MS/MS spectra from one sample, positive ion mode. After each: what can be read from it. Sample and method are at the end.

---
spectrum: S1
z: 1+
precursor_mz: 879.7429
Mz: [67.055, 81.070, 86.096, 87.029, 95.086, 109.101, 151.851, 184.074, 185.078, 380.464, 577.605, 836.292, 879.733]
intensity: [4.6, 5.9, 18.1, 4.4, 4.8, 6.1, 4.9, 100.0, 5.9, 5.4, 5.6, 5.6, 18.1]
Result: No annotation. It comes off at 600 s.

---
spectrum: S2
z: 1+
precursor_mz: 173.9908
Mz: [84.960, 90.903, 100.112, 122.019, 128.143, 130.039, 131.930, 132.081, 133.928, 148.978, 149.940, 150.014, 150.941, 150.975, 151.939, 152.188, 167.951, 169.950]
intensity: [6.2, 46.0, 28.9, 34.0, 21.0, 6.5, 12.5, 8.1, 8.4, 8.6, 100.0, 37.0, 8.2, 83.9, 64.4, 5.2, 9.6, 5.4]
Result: Reads as inorganic or metal-containing ion. (p = 0.80). It comes off at 512 s.

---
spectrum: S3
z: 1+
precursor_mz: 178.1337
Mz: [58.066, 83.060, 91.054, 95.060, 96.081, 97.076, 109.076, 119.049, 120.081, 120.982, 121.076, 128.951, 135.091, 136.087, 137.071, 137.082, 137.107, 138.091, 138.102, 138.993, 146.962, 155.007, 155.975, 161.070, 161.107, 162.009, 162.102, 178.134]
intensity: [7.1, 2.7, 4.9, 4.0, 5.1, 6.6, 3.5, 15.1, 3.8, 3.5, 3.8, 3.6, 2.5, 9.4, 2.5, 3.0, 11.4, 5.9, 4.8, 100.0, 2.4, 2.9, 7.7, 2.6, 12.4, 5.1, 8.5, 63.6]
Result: Composition C10H16N3+; not identified further. Another ion of the same compound would help confirm this. It comes off at 769 s.

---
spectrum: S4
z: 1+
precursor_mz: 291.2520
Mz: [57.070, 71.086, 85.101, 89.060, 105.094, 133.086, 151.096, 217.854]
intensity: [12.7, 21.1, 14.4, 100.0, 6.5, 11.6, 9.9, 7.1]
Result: Likely 2-[2-(2-decoxyethoxy)ethoxy]ethanol, CCCCCCCCCCOCCOCCOCCO or a close isomer (C16H34O4, [M+H]+). Class: Organooxygen compounds. (p = 0.72). It comes off at 440 s.
Peak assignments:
- 151.096 C6H15O4+
- 85.101 C6H13+
- 71.086 C5H11+
- 57.070 C4H9+
Ranked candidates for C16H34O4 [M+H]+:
- 2-[2-(2-decoxyethoxy)ethoxy]ethanol, CCCCCCCCCCOCCOCCOCCO, p=0.72
- none of these, p=0.28

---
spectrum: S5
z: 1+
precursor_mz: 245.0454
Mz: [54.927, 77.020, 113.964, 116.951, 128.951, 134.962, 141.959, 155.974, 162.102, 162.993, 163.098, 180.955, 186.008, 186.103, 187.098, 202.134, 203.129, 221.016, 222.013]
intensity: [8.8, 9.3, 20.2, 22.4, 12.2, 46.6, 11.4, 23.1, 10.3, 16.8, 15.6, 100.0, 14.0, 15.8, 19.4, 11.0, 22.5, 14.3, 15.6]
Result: Unassigned. It comes off at 771 s.

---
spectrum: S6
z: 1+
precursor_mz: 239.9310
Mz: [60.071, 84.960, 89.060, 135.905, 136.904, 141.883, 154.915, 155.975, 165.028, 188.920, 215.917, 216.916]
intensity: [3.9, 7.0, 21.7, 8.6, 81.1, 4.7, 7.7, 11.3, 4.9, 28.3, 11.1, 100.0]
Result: Reads as inorganic or metal-containing ion. (p = 0.80). It comes off at 802 s.

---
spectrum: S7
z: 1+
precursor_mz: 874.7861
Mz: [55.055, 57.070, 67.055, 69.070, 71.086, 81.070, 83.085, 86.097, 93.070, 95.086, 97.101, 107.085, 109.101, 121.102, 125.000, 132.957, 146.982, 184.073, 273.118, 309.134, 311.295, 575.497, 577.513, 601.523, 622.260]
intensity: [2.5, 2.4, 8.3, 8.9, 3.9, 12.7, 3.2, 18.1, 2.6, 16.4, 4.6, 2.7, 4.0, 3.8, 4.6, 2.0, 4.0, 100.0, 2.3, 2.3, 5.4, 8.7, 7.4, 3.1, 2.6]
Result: Unassigned. It comes off at 590 s.

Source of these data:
Instrument: Q Exactive
Run details: method: Kinetex 1.7 um C18; run type: blank
Title: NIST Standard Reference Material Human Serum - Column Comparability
Keywords: GNPS, NIST, Serum, Chromatography
MassIVE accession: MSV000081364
